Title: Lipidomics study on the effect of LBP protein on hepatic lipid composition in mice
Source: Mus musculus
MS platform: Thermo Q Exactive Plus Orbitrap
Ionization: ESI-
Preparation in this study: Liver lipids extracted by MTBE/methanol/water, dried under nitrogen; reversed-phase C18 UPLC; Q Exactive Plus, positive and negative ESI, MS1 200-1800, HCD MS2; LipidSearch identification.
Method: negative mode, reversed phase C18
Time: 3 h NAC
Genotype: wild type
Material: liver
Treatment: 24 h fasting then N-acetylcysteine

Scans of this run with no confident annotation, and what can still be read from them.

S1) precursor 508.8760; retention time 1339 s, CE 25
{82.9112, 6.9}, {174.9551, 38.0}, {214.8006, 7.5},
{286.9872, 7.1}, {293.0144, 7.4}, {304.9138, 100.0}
Reads as inorganic or metal-containing ion. Estimated probability 0.65.

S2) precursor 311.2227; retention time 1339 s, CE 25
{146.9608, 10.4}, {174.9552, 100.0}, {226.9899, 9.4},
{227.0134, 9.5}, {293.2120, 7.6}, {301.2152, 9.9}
Tentative composition C18H31O4-. Much of the strong signal is not assigned to this ion. The spectrum may be mixed.

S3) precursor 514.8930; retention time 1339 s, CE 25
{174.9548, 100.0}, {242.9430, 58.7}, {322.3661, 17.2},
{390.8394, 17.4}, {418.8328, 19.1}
Reads as inorganic or metal-containing ion. This scan alone may not settle the call. Estimated probability 0.78.

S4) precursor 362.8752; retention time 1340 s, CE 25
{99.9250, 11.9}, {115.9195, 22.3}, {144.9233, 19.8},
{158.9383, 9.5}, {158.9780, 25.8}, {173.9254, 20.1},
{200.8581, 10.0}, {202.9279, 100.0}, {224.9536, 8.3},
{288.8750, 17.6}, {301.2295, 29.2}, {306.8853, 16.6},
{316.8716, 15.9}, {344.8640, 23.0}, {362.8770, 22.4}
Reads as inorganic or metal-containing ion. Estimated probability 0.80.

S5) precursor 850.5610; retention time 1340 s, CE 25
{107.8660, 19.1}, {115.0639, 18.8}, {233.0865, 20.6},
{255.2333, 75.2} C16H31O2-, {283.2446, 40.9}, {301.2385, 38.2} C17H33O4-,
{327.2329, 91.0} C22H31O2-, {480.3094, 28.9} C23H47NO7P-, {788.5682, 28.1},
{790.5464, 100.0}
Ion formula C47H81NO10P-; adduct and structure open. Likely class: Glycerophospholipids. Estimated probability 1.00.

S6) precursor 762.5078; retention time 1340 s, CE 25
{97.9485, 31.0}, {112.1331, 29.1}, {195.9392, 26.0},
{255.2328, 90.0} C16H31O2-, {301.2403, 82.5} C20H31NO-•, {327.2311, 100.0} C15H36O5P-,
{733.5737, 34.1}
A weak lead: PE 38:6, C43H74NO8P, [M-H]-. Estimated probability 0.51.

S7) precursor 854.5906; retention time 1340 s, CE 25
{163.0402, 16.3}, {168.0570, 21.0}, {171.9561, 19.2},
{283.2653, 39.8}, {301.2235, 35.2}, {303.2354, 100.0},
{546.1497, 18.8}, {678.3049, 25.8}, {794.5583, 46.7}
Ion formula C47H85NO10P-; adduct and structure open. This scan alone may not settle the call.

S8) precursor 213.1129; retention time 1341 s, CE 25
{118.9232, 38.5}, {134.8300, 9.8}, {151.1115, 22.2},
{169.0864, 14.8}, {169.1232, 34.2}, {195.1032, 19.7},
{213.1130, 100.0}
Tentative composition C11H17O4-. The spectrum may be mixed.
